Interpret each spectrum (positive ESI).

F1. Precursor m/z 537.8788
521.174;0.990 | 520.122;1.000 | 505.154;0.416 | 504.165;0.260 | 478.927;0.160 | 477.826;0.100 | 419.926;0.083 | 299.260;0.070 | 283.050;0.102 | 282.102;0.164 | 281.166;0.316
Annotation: Likely inorganic or metal-containing ion. A better scan would help confirm this. (p = 0.78). Elutes at 82.8 min.

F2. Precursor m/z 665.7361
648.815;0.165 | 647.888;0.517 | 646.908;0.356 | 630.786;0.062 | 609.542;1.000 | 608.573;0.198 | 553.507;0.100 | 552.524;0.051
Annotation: Likely inorganic or metal-containing ion. A better scan would help confirm this. (p = 0.78). Elutes at 83.2 min.

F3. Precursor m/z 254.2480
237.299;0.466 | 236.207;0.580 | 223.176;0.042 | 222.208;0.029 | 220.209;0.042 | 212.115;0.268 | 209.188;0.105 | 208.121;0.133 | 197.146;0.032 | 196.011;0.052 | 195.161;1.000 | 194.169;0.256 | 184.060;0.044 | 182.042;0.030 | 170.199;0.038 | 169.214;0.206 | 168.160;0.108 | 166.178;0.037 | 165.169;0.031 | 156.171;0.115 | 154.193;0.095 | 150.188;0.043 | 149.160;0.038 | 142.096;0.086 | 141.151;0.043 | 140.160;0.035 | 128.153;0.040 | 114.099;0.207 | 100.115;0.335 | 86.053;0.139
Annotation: Best ion formula, uncertain: C16H32NO+. Much of the strong signal is not assigned to this ion. Elutes at 83.3 min.

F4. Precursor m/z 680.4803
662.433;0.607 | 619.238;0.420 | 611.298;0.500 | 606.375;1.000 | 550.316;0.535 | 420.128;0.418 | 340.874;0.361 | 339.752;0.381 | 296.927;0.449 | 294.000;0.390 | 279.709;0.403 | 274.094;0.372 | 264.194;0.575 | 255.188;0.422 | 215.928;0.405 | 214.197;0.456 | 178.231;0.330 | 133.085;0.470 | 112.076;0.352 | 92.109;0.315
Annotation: Best ion formula, uncertain: C42H67NO4P+. This ion alone may not settle the call. Elutes at 83.1 min.

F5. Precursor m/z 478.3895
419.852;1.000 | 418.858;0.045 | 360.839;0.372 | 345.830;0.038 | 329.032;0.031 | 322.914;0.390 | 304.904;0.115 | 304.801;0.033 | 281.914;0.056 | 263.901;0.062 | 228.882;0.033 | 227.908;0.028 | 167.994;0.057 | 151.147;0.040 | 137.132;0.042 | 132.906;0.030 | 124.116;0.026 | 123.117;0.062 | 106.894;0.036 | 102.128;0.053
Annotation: Best ion formula, uncertain: C29H52NO4+. A better scan would help confirm this. Much of the strong signal is not assigned to this ion. Elutes at 82.3 min.

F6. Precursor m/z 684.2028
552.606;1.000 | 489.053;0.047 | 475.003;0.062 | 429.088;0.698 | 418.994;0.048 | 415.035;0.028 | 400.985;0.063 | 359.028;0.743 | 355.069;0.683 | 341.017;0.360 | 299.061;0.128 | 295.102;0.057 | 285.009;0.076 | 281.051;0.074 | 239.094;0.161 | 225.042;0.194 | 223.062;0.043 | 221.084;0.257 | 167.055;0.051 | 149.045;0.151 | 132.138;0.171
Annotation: Likely siloxane background ion. (p = 0.95). Elutes at 83.4 min.

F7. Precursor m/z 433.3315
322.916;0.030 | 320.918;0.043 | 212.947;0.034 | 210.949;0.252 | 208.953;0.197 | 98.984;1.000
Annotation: Best ion formula, uncertain: C27H45O4+. A better scan would help confirm this. Much of the strong signal is not assigned to this ion. Elutes at 83.0 min.

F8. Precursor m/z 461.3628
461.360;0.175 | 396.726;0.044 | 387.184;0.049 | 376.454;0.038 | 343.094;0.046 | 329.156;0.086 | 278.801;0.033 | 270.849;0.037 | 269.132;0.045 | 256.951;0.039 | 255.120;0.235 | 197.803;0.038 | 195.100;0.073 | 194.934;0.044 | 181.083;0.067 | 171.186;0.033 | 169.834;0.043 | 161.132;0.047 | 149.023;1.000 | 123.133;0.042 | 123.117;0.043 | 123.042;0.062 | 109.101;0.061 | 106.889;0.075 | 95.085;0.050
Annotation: C29H49O4+; most likely C29H48O4 as [M+H]+. No structure assigned. A better scan would help confirm this. (p = 0.82). Elutes at 82.5 min.
Ranked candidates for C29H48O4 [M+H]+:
  0.16 1-O-decyl 2-O-undecyl benzene-1,2-dicarboxylate, CCCCCCCCCCCOC(=O)c1ccccc1C(=O)OCCCCCCCCCC
  0.06 2-henicosoxycarbonylbenzoic acid, CCCCCCCCCCCCCCCCCCCCCOC(=O)c1ccccc1C(=O)O
  0.03 1-O-decyl 2-O-(9-methyldecyl) benzene-1,2-dicarboxylate, CCCCCCCCCCOC(=O)c1ccccc1C(=O)OCCCCCCCCC(C)C
  0.75 not listed

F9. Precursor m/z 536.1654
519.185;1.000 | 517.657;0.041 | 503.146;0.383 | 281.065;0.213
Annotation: Likely siloxane background ion. A better scan would help confirm this. (p = 0.93). Elutes at 82.6 min.

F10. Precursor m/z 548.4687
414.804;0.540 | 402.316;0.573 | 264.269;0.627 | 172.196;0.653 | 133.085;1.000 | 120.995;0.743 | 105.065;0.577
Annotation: Best ion formula, uncertain: C34H62NO4+. A better scan would help confirm this. Elutes at 83.1 min.

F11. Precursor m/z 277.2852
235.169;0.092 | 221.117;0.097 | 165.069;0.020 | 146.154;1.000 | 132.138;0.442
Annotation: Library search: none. No confident formula. Small ions: 146.154 C8H20NO+, 132.138 C7H18NO+. Elutes at 82.4 min.

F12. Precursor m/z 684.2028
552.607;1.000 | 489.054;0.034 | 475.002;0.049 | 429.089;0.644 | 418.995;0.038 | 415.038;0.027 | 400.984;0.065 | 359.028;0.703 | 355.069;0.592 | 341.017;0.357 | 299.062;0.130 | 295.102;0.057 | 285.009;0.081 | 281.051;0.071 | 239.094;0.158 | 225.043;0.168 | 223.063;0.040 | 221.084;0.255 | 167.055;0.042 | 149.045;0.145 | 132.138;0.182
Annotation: Likely siloxane background ion. (p = 0.95). Elutes at 82.2 min.

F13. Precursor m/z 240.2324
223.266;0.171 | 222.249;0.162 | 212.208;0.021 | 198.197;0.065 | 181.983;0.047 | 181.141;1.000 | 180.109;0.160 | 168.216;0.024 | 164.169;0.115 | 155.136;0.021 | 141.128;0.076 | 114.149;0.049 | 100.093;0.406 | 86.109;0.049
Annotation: Best ion formula, uncertain: C15H30NO+. A better scan would help confirm this. Much of the strong signal is not assigned to this ion. Elutes at 82.9 min.

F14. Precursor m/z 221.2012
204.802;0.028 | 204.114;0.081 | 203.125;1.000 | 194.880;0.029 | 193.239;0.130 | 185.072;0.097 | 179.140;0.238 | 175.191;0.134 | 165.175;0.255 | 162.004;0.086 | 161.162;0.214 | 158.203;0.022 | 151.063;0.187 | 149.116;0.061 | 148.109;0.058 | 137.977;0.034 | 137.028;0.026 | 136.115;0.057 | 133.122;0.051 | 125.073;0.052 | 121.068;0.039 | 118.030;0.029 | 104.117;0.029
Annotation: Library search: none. No confident formula. Elutes at 82.8 min.

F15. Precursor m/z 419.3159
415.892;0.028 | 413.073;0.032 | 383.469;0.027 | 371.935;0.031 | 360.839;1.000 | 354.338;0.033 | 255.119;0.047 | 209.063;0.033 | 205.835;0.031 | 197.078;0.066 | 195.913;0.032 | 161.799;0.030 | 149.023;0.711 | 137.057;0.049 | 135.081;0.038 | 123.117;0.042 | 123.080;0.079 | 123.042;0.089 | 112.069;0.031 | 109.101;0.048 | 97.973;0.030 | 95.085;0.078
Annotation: C26H43O4+; most likely C26H42O4 as [M+H]+. No structure assigned. Much of the strong signal is not assigned to this ion. Elutes at 83.1 min.

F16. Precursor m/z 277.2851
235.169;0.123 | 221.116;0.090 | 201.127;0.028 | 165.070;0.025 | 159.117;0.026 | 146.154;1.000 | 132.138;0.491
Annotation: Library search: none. No confident formula. Small ions: 146.154 C8H20NO+, 132.138 C7H18NO+. Elutes at 83.5 min.

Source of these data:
Source: Homo sapiens
Acquired on: LTQ Orbitrap Velos
Preparation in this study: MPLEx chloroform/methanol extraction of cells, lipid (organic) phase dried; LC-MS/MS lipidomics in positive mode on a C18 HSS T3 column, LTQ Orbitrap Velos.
Treatment: icMERS-CoV infection
Time: 48 h
Material: primary lung fibroblasts
Method: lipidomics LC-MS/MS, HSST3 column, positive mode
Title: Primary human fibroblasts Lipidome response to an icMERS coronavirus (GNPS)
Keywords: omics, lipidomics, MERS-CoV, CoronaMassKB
